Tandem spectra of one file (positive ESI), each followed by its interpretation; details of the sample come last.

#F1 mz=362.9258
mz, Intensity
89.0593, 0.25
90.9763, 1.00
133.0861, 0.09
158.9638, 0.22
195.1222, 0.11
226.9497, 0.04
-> Reads as salt cluster ion (C5H5O10Na6+). RT = 12.9 min

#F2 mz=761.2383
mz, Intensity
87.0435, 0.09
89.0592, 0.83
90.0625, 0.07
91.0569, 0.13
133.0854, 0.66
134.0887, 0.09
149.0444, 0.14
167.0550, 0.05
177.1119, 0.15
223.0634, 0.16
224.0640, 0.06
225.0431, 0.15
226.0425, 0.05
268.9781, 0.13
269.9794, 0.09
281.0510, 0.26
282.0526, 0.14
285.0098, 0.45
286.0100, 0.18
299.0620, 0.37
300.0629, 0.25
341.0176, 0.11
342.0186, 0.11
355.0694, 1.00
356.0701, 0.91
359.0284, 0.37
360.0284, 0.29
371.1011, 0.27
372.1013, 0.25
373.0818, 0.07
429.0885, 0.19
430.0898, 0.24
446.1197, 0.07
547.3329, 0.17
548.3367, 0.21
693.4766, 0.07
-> By mass alone: 149.0444 C5H9O5+, 89.0592 C4H9O2+, 87.0435 C4H7O2+. No formula scored well. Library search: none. RT = 12.8 min

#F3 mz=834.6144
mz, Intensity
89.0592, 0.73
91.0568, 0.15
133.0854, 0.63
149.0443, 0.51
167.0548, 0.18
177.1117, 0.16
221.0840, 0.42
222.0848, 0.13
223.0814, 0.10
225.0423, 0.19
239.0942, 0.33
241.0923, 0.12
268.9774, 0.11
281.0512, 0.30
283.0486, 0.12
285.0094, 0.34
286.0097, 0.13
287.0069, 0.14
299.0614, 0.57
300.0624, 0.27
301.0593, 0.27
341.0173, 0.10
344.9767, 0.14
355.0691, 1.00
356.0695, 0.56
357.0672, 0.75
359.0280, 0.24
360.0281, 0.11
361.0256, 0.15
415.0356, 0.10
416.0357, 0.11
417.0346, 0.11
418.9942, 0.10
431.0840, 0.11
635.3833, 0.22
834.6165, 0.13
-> By mass alone: 149.0443 C5H9O5+, 89.0592 C4H9O2+. No formula scored well. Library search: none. RT = 12.9 min

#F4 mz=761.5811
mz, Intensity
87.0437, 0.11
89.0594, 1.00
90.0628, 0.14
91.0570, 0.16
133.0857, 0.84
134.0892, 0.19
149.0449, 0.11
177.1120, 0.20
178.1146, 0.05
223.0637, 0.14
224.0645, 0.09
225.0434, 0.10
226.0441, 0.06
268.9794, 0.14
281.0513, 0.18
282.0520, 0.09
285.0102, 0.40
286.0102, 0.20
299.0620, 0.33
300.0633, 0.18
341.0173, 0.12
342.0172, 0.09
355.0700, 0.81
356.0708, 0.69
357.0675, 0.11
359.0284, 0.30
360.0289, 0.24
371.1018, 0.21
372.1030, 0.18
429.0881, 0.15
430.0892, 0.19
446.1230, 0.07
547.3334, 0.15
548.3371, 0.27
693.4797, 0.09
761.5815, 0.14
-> By mass alone: 89.0594 C4H9O2+, 87.0437 C4H7O2+. No formula scored well. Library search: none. RT = 12.8 min

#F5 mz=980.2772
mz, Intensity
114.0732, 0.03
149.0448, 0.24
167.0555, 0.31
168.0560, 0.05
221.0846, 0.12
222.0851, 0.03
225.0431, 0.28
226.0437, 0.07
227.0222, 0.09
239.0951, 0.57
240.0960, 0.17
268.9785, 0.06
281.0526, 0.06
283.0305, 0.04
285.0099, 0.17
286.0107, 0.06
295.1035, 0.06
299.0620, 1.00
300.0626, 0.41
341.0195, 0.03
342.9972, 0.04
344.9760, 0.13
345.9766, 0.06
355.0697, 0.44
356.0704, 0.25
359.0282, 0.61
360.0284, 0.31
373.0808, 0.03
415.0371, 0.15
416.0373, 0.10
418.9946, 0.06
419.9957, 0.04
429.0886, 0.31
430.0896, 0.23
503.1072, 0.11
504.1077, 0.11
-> Likely siloxane background ion. RT = 12.6 min

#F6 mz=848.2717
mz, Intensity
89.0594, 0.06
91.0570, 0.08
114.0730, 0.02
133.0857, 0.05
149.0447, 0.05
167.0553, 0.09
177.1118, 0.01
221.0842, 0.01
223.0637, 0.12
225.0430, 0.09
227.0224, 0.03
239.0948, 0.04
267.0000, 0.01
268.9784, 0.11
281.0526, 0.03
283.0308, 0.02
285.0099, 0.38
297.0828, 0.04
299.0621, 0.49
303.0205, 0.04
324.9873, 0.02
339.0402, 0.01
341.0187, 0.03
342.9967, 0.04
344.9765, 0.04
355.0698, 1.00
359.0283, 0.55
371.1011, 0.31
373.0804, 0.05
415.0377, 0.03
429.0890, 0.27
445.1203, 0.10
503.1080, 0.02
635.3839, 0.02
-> Likely siloxane background ion. RT = 12.8 min

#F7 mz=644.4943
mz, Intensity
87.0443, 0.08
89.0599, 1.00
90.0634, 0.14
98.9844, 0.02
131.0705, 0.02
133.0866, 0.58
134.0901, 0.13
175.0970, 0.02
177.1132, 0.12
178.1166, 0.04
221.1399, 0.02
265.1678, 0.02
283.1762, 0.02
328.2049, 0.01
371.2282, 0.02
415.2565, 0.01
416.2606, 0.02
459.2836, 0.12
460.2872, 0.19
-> Tentative composition C32H70NO11+. The call may need more than this one scan. RT = 13.2 min.
Structure candidates for C32H66O11 [M+NH4]+, most likely first: CCCCCCCCCCCCOCCOCCOCCOCCOCCOCCOCCOCCOCCOCCO: 0.24; CC(C)CC(C)CC(CC(C)C)OCCOCCOCCOCCOCCOCCOCCOCCOCCOCCO: 0.04; CCCCCCCCCCC(C)OCCOCCOCCOCCOCCOCCOCCOCCOCCOCCO (in silico): 0.03; something else: 0.69

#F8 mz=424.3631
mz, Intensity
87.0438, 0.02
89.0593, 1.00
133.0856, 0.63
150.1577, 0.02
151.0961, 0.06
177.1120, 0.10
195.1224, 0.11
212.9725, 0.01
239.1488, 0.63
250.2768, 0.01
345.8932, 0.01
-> Likely Laureth-5, CCCCCCCCCCCCOCCOCCOCCOCCOCCO or a close isomer (C22H46O6, [M+NH4]+). RT = 13.1 min.
Structure candidates for C22H46O6 [M+NH4]+, most likely first: Laureth-5, CCCCCCCCCCCCOCCOCCOCCOCCOCCO: 0.24; CCCCCCCCCCC(C)OCCOCCOCCOCCOCCO: 0.17; CCCCCCCCCC(CC)OCCOCCOCCOCCOCCO: 0.09; CCCCCCCC(CCCC)OCCOCCOCCOCCOCCO: 0.04; something else: 0.46

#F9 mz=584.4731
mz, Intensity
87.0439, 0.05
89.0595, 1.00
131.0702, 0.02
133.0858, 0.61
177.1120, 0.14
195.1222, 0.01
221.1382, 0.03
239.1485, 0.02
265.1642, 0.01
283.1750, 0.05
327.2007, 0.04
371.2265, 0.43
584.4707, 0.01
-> Tentatively CCCCCCCCCCCCCCOCCOCCOCCOCCOCCOCCOCCOCCO or a related isomer (C30H62O9, [M+NH4]+). Likely class: Organooxygen compounds. RT = 13.0 min.
Structure candidates for C30H62O9 [M+NH4]+, most likely first: CCCCCCCCCCCCCCOCCOCCOCCOCCOCCOCCOCCOCCO: 0.60; something else: 0.40

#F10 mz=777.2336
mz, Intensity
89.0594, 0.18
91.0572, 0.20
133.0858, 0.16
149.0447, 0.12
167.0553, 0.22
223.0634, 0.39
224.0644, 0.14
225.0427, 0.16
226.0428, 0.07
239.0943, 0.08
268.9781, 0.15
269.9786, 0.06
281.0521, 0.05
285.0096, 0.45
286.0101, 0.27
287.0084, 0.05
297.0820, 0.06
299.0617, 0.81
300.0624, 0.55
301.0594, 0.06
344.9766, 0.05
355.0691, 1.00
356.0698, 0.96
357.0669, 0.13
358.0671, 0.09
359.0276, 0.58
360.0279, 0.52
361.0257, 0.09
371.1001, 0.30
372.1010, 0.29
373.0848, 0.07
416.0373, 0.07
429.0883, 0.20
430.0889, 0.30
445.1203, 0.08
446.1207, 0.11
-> Likely siloxane background ion. RT = 12.8 min

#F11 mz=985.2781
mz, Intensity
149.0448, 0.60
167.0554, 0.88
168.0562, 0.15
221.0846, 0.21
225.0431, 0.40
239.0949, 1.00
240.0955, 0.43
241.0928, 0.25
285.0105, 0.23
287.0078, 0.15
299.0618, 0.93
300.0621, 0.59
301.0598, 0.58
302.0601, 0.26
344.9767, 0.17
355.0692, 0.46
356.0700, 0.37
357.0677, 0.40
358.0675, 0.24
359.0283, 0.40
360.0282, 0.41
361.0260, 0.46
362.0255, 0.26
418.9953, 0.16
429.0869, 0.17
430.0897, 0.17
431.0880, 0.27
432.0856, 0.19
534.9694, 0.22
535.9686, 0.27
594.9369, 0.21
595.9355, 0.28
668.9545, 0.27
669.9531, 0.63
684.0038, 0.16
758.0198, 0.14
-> Likely siloxane background ion. RT = 13.1 min

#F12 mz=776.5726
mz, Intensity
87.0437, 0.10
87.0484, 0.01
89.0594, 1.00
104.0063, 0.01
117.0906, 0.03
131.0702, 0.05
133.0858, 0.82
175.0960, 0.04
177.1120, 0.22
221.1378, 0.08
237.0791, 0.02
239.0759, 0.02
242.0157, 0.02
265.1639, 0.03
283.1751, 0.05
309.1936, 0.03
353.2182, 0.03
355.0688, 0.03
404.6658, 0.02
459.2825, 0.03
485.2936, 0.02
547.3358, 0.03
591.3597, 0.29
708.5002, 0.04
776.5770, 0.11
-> Tentative composition C38H82NO14+. Likely class: Organooxygen compounds. RT = 12.7 min.
Structure candidates for C38H78O14 [M+NH4]+, most likely first: CCCCCCCCCCCCOCCOCCOCCOCCOCCOCCOCCOCCOCCOCCOCCOCCOCCO: 0.42; something else: 0.58

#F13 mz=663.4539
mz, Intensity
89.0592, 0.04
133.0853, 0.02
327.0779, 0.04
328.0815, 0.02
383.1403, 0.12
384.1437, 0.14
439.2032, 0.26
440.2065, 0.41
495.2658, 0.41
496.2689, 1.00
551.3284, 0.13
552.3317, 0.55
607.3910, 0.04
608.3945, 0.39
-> [M+H]+ of C42H63O4P, probably Tris(2,4-di-tert-butylphenyl)phosphate, CC(C)(C)c1ccc(OP(=O)(Oc2ccc(C(C)(C)C)cc2C(C)(C)C)Oc2ccc(C(C)(C)C)cc2C(C)(C)C)c(C(C)(C)C)c1. RT = 13.2 min

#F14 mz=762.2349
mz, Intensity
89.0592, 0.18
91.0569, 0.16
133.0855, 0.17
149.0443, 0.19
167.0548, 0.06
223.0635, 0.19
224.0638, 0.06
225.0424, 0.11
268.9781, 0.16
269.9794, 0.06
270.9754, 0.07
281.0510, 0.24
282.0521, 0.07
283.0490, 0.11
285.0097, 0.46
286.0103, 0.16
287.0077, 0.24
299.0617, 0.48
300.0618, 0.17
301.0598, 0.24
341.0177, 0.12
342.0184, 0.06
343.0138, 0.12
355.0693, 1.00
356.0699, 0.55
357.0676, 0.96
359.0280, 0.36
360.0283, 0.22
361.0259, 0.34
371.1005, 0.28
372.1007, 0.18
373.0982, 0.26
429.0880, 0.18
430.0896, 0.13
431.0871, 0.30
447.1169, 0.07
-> By mass alone: 149.0443 C5H9O5+, 89.0592 C4H9O2+. No formula scored well. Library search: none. RT = 12.8 min

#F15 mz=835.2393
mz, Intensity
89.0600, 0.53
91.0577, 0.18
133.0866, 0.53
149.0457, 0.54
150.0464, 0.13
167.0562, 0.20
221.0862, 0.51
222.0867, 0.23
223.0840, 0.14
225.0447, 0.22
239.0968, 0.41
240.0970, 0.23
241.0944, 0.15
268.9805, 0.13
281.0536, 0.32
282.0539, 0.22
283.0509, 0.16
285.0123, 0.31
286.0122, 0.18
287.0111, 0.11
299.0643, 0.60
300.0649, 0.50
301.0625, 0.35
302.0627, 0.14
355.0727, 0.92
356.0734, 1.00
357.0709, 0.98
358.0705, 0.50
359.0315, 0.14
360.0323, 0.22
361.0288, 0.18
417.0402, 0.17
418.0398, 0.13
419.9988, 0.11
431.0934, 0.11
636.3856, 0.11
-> By mass alone: 167.0562 C6H7N4O2+, 149.0457 C6H5N4O+, 89.0600 C4H9O2+. No formula scored well. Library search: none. RT = 12.9 min

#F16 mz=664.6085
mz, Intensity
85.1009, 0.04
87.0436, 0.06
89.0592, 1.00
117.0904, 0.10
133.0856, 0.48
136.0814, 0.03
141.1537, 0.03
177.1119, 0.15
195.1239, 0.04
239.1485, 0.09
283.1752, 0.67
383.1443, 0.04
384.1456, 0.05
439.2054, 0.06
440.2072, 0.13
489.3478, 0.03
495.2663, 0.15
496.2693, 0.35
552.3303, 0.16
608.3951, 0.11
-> Main product ions: 283.1752 C12H27O7+, 239.1485 C10H23O6+, 117.0904 C6H13O2+, 87.0436 C4H7O2+, 85.1009 C6H13+. Tentative composition C38H82NO7+. RT = 12.8 min.
Structure candidates for C38H78O7 [M+NH4]+, most likely first: CCCCCCCCCCCCCOCCOCCOCCOCCOCCOCCOCCCCCCCCCCCCC: 0.13; CCCCCCCCCCCCCCCCCCCCCCCCCCOCCOCCOCCOCCOCCOCCO (in silico): 0.06; something else: 0.81

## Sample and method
MS platform: Orbitrap ID-X
Study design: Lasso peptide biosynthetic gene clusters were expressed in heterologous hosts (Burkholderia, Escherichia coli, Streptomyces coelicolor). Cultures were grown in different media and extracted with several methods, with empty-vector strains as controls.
Run details: run type: standard; method: Orbitrap ID-X LC-MS/MS
Title: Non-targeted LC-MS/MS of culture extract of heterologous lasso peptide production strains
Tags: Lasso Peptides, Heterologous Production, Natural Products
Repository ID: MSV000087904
